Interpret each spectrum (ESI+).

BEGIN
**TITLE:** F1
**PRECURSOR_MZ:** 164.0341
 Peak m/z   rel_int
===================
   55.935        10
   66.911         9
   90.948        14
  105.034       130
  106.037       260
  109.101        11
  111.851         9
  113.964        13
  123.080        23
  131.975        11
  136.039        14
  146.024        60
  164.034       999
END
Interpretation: C8H6NO3+; most likely C8H5NO3 as [M+H]+. No structure assigned. RT 1.5 min.

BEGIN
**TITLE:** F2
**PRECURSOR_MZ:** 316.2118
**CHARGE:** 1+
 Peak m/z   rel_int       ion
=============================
   57.070        28
   81.070        19
   84.081        42 C5H10N+
   85.065        67  C5H9O+
   99.044        44 C5H7O2+
  102.091        56 C5H12NO+
  115.039        50 C5H7O3+
  123.117        60  C9H15+
  144.065        30
  159.065       276 C7H11O4+
  176.092       232 C7H14NO4+
  184.170        21
  216.123       848 C10H18NO4+
  316.212       999 precursor
END
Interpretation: [M+H]+ of C16H29NO5; best candidate, uncertain: COC(=O)CCC(=O)OCCN1C(C)(C)CC(O)CC1(C)C. Confidence 0.66. RT 1.5 min.
Possible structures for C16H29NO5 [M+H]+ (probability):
COC(=O)CCC(=O)OCCN1C(C)(C)CC(O)CC1(C)C (0.66)
C=C(CC(=O)OC)OOCCN1C(C)(C)CC(O)CC1(C)C (0.06)
COC(=O)CCC(=O)OCCN1C(C)(C)CCC(O)C1(C)C (0.03)
none of these (0.25)

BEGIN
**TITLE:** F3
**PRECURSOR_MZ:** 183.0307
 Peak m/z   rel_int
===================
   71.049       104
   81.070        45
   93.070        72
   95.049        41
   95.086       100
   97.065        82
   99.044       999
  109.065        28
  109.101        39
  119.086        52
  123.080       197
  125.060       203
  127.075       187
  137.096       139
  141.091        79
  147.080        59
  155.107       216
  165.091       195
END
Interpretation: Small ions: 71.049 C4H7O+. No confident formula. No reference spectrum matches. RT 1.6 min.

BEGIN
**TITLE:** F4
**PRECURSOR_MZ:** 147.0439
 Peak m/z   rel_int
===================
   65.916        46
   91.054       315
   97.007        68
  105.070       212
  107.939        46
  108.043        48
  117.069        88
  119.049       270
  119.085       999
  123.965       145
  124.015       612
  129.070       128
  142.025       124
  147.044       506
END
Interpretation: Ion formula C9H7O2+; adduct and structure open. RT 1.6 min.

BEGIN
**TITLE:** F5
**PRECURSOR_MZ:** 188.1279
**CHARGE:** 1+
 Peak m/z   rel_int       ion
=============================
   55.055        98   C4H7+
   63.934        28
   69.070        33
   71.086       228  C5H11+
   74.024       999 C2H4NO2+
   97.101       156 C7H13+ (loss of C2H5NO3)
   99.080       360 C6H11O+ (loss of C3H7NO2)
  115.112       393 C7H15O+ (loss of C2H3NO2)
  117.864        32
  128.042        43
  128.107        99 C7H14NO+ (loss of C2H4O2)
  129.091       322 C7H13O2+ (loss of C2H5NO)
  142.123       298 C8H16NO+ (loss of CH2O2)
  156.037        53
  178.959        32
  188.129        70 precursor
END
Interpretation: [M+H]+ of C9H17NO3; best candidate, uncertain: 2-amino-4-oxononanoic acid, CCCCCC(=O)CC(N)C(=O)O. Class: Carboxylic acids and derivatives. Confidence 0.68. RT 1.6 min.
Possible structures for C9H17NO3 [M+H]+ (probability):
2-amino-4-oxononanoic acid, CCCCCC(=O)CC(N)C(=O)O (0.68)
none of these (0.32)

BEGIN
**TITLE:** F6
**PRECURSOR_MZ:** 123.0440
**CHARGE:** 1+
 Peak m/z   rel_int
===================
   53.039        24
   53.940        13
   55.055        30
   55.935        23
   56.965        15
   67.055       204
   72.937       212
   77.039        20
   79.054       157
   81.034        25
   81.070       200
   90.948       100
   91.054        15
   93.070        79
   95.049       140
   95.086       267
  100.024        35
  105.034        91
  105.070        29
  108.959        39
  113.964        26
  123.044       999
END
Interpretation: C7H7O2+; most likely C7H6O2 as [M+H]+. No structure assigned. RT 1.6 min.

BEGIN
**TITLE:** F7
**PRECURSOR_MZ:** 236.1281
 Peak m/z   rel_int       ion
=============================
   70.065       124  C4H8N+
   83.962        75
  117.971        74
  167.070       678 C9H11O3+ (loss of C4H7N)
  236.128       999 precursor
END
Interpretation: C13H18NO3+; most likely C13H17NO3 as [M+H]+. No structure assigned. Confidence 0.89. RT 1.7 min.
Possible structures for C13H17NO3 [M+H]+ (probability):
CCCc1oc(C(=O)O)cc1CN1CC=CC1 (in silico) (0.10)
CCCc1oc(C(=O)O)cc1CN1C=CCC1 (in silico) (0.05)
none of these (0.85)

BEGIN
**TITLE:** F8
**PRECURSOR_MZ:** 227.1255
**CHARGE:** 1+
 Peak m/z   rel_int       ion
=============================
   69.034        57  C4H5O+
  111.045        49 C6H7O2+
  125.096       312 C8H13O+
  167.071        47
  183.031        56
  191.142        44
  227.126       999 precursor
END
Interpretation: Tentative composition C10H20NaO4+. Another ion of the same compound would help confirm this. Confidence 0.78. RT 1.7 min.

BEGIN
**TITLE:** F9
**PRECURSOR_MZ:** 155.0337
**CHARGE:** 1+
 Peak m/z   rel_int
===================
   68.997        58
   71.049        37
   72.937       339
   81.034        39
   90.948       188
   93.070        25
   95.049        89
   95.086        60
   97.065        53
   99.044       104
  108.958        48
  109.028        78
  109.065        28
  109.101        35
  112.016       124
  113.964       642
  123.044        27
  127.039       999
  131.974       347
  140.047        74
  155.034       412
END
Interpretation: C7H7O4+; most likely C7H6O4 as [M+H]+. No structure assigned. RT 1.7 min.

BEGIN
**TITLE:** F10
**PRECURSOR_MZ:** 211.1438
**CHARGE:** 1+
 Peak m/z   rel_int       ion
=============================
   90.053        39
   98.060       106 C5H8NO+
  126.091       870 C7H12NO+ (loss of C4H7NO)
  193.134       115 C11H17N2O+ (loss of H2O)
  211.144       999 precursor
END
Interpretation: [M+H]+ of C11H18N2O2; best candidate, uncertain: 1-[3-(2-oxopyrrolidin-1-yl)propyl]pyrrolidin-2-one, O=C1CCCN1CCCN1CCCC1=O. Confidence 0.62. RT 1.7 min.
Possible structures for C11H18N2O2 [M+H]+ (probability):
1-[3-(2-oxopyrrolidin-1-yl)propyl]pyrrolidin-2-one, O=C1CCCN1CCCN1CCCC1=O (0.62)
none of these (0.38)

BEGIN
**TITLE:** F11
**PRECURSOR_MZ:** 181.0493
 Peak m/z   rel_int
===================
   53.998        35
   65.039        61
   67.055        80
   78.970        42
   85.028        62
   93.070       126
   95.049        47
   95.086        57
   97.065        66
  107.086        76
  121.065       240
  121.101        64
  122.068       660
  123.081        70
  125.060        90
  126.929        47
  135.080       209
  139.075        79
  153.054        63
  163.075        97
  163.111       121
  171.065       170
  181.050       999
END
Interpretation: Ion formula C9H9O4+; adduct and structure open. A better scan would help confirm this. RT 1.8 min.

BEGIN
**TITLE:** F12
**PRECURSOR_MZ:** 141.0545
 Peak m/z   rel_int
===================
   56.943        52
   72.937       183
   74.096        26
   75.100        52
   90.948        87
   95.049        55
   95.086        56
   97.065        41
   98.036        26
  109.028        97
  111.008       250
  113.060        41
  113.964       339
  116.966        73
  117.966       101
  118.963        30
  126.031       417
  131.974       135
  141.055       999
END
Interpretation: C7H9O3+; most likely C7H8O3 as [M+H]+. No structure assigned. RT 1.8 min.

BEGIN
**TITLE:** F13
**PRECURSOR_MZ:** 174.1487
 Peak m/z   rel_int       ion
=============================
   55.055        27
   69.070       134   C5H9+
   74.060        42 C3H8NO+
   79.054        33
   81.070        48 C6H9+ (loss of C3H11NO2)
   83.049        30
   85.097        21
   93.070        66 C7H9+ (loss of C2H11NO2)
   97.101        56 C7H13+ (loss of C2H7NO2)
  111.117        22
  121.101        62
  139.112        29
  146.059        21
  151.038        25
  156.138       999 C9H18NO+ (loss of H2O)
  174.149       316 precursor
END
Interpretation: [M+H]+ of C9H19NO2; best candidate, uncertain: 9-aminononanoic acid, NCCCCCCCCC(=O)O. Confidence 0.65. RT 1.9 min.
Possible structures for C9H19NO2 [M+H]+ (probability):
9-aminononanoic acid, NCCCCCCCCC(=O)O (0.65)
none of these (0.35)

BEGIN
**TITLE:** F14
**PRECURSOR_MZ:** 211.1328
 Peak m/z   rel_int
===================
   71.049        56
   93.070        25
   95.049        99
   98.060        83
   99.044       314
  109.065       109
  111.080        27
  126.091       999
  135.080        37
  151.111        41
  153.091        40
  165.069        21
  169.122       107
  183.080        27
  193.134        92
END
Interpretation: C12H19O3+; most likely C12H18O3 as [M+H]+. No structure assigned. RT 1.9 min.

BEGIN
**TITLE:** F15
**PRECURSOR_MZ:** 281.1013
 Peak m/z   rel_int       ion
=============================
   55.018       406  C3H3O+
   81.033       727  C5H5O+
  206.059       514
  221.081       798 C12H13O4+ (loss of C2H4O2)
  223.096       475 C12H15O4+ (loss of C2H2O2)
  263.091       999 C14H15O5+ (loss of H2O)
  281.104       488 precursor
END
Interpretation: Ion formula C14H17O6+; adduct and structure open. A better scan would help confirm this. Confidence 0.95. RT 1.9 min.

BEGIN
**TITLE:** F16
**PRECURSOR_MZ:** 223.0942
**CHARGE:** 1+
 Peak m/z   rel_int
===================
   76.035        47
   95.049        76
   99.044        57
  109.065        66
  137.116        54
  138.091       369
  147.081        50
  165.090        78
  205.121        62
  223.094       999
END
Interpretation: Tentative composition C10H16NaO4+. A better scan would help confirm this. RT 2.0 min.

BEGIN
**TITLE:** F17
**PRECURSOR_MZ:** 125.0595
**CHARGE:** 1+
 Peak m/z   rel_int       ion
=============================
   55.018        46 C3H3O+ (loss of C4H6O)
   55.055        98 C4H7+ (loss of C3H2O2)
   55.935       597
   56.965       123
   65.039       230 C5H5+ (loss of C2H4O2)
   66.913        36
   67.055        68 C5H7+ (loss of C2H2O2)
   69.034       186 C4H5O+ (loss of C3H4O)
   69.070        72 C5H9+ (loss of C2O2)
   79.054       191 C6H7+ (loss of CH2O2)
   81.070       169 C6H9+ (loss of CO2)
   83.049       107 C5H7O+ (loss of C2H2O)
   84.960       634
   88.969        75
   93.034        45 C6H5O+ (loss of CH4O)
   94.016        44
   95.013       156 C5H3O2+ (loss of C2H6)
   97.008       268
   97.065       256 C6H9O+ (loss of CO)
  102.970       163
  107.049       211 C7H7O+ (loss of H2O)
  107.086       196
  110.036       477 C6H6O2+•
  111.044       528 C6H7O2+ (loss of CH2)
  116.972       111
  120.980        69
  125.060       999 precursor
END
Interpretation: Ion formula C7H9O2+; adduct and structure open. Class: Phenols. Possibly formed in the source. Confidence 1.00. RT 2.0 min.

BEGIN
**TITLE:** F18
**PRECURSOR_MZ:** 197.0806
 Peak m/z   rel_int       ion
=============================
   73.029       235 C3H5O2+
   91.054        27
  109.065        29
  119.049        27
  125.060       171 C7H9O2+ (loss of C3H4O2)
  133.028        22
  137.060        94 C8H9O2+ (loss of C2H4O2)
  137.096        31
  149.059        22
  151.039       999 C8H7O3+ (loss of C2H6O)
  151.075        36
  165.055        52 C9H9O3+ (loss of CH4O)
  179.070       288 C10H11O3+ (loss of H2O)
  179.105        21
  182.057        68
  197.080       118 precursor
END
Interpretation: [M+H]+ of C10H12O4; best candidate, uncertain: beta-Hydroxypropiovanillone, COc1cc(C(=O)CCO)ccc1O. Class: Organooxygen compounds. Confidence 0.57. RT 2.0 min.
Possible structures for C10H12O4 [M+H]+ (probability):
beta-Hydroxypropiovanillone, COc1cc(C(=O)CCO)ccc1O (0.57)
3-hydroxy-1-(3-hydroxy-4-methoxyphenyl)propan-1-one, COc1ccc(C(=O)CCO)cc1O (0.03)
none of these (0.40)

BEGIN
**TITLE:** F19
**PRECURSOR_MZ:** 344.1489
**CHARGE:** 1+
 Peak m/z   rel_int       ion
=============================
   70.029        32
   84.044        20
  211.075       999 C14H11O2+
  225.090        70 C15H13O2+
  237.090        21
  241.086        26
  245.096        48 C18H13O+ (loss of CH9NO4)
  249.091        48 C17H13O2+ (loss of C2H9NO3)
  253.085        23
  263.107       108 C18H15O2+ (loss of CH7NO3)
  267.101        33
  270.112        49 C16H16NO3+ (loss of C3H6O2)
  273.091        71 C19H13O2+ (loss of H9NO3)
  285.112       360 C17H17O4+ (loss of C2H5NO)
  291.101        63 C19H15O3+ (loss of 2 H2O + NH3)
  344.149       849 precursor
END
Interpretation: Tentative composition C19H22NO5+. Confidence 0.84. RT 2.0 min.

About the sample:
Source given for the study: environmental samples
Mass spectrometer: Q Exactive
Run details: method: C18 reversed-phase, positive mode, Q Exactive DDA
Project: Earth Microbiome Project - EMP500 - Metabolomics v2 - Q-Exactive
